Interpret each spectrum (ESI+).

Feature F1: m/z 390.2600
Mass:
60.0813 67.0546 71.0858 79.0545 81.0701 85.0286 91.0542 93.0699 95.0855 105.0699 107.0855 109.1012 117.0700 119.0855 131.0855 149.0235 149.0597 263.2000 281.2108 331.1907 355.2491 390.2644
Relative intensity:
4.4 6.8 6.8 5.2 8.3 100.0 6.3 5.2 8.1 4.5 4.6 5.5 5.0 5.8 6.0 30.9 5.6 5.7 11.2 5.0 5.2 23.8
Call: Ion formula probably C23H36NO4+. RT = 3.5 min.
Assigned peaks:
  390.2644 = C23H36NO4+ (precursor)
  331.1907 = C20H27O4+
  281.2108 = C17H29O3+
  263.2000 = C17H27O2+
  149.0597 = C9H9O2+
  149.0235 = C8H5O3+
  131.0855 = C10H11+
  119.0855 = C9H11+
  117.0700 = C9H9+
  109.1012 = C8H13+
  107.0855 = C8H11+
  105.0699 = C8H9+
  95.0855 = C7H11+
  93.0699 = C7H9+
  91.0542 = C7H7+
  85.0286 = C4H5O2+
  81.0701 = C6H9+
  79.0545 = C6H7+
  71.0858 = C5H11+
  67.0546 = C5H7+
  60.0813 = C3H10N+

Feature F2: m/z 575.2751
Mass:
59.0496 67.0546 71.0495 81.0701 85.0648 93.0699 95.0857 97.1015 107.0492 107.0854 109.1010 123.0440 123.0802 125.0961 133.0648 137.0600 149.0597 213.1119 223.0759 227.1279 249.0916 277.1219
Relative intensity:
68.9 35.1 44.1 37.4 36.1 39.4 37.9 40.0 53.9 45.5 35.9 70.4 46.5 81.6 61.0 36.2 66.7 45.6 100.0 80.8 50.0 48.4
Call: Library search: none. No formula scored well. Low-mass fragments fit 109.1010 C8H13+, 107.0854 C8H11+, 97.1015 C7H13+, 95.0857 C7H11+, 93.0699 C7H9+, 81.0701 C6H9+, 67.0546 C5H7+, 59.0496 C3H7O+. RT = 3.5 min

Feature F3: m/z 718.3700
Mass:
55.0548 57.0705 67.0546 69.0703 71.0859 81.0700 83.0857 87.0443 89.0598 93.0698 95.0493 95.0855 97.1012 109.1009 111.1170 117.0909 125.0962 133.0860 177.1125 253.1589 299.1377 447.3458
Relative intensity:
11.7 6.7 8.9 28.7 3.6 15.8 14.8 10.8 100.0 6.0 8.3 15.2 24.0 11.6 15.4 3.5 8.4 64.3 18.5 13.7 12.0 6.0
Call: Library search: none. No formula scored well. Low-mass fragments fit 111.1170 C8H15+, 109.1009 C8H13+, 97.1012 C7H13+, 95.0855 C7H11+, 93.0698 C7H9+, 89.0598 C4H9O2+, 87.0443 C4H7O2+, 83.0857 C6H11+, 81.0700 C6H9+, 69.0703 C5H9+, 67.0546 C5H7+, 57.0705 C4H9+, 55.0548 C4H7+. RT = 3.5 min

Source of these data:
Organism: Homo sapiens
Mass spectrometer: Q Exactive
Sample: extract: ethanol-water (9:1); material: feces; time: day 5; method: C18 reverse phase, positive ESI, Q Exactive
